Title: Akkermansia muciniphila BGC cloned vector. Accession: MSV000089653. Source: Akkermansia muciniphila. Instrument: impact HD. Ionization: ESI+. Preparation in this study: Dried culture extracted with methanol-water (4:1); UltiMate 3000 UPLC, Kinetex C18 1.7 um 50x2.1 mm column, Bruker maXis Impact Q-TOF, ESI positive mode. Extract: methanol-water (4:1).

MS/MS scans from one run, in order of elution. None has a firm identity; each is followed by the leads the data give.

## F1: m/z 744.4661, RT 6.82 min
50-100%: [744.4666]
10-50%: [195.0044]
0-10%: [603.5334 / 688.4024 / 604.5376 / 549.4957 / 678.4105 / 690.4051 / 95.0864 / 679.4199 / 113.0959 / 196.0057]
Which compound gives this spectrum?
Precursor loses C4H8 to 688.4024. Small ions: 95.0864 C7H11+.

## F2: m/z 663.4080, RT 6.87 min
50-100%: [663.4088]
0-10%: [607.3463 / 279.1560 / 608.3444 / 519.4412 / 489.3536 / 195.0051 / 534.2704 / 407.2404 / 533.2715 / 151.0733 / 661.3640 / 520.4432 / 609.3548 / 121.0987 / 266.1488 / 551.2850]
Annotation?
Ion formula probably C35H60NaO10+. This scan alone may not settle the call.

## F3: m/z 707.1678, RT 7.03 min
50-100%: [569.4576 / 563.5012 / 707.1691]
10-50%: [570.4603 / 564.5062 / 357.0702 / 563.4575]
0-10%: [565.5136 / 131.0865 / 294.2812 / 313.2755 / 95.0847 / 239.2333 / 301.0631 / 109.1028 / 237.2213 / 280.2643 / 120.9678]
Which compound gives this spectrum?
Small ions: 131.0865 C10H11+.

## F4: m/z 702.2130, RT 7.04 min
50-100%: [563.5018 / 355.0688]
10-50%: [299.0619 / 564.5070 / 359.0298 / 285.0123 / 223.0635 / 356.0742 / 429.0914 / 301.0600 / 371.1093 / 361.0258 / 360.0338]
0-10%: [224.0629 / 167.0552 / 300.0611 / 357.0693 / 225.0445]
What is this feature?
Likely siloxane background ion. (p = 0.95)

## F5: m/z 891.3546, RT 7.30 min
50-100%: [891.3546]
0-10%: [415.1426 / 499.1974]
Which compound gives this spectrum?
Likely formula C53H58O7P2 ([M+Na]+, ion C53H58NaO7P2+). This ion alone may not settle the call. (p = 0.74)

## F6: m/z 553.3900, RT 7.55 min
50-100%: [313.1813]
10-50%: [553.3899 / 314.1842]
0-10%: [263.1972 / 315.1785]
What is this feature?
Likely formula C30H58O5S ([M+Na]+, ion C30H58NaO5S+). (p = 0.71).
Fragment ions: 553.3899 precursor | 313.1813 C15H30NaO3S+
Ranked candidates for C30H58O5S [M+Na]+: Didodecyl 3,3'-sulphinylbispropionate, CCCCCCCCCCCCOC(=O)CC[S+]([O-])CCC(=O)OCCCCCCCCCCCC: 37% | something else: 63%

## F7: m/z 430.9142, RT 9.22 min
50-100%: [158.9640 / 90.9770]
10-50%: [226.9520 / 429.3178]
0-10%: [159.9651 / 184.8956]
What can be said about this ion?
Likely salt cluster ion: C6H6O12Na7+. (p = 0.84)

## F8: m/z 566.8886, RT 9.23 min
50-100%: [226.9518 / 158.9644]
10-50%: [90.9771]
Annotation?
Likely inorganic or metal-containing ion. (p = 0.80)

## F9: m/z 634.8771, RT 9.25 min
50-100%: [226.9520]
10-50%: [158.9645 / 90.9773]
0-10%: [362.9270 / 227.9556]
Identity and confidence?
Likely inorganic or metal-containing ion. (p = 0.80)

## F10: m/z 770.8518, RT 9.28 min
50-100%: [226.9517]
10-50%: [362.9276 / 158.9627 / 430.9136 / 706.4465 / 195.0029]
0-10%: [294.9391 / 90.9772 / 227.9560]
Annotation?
Likely salt cluster ion: C11H7O18F6Na10+. This scan alone may not settle the call. (p = 0.88)

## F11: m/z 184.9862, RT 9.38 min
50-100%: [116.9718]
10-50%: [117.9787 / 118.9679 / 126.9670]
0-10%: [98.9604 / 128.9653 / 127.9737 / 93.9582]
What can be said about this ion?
Likely inorganic or metal-containing ion. (p = 0.80)
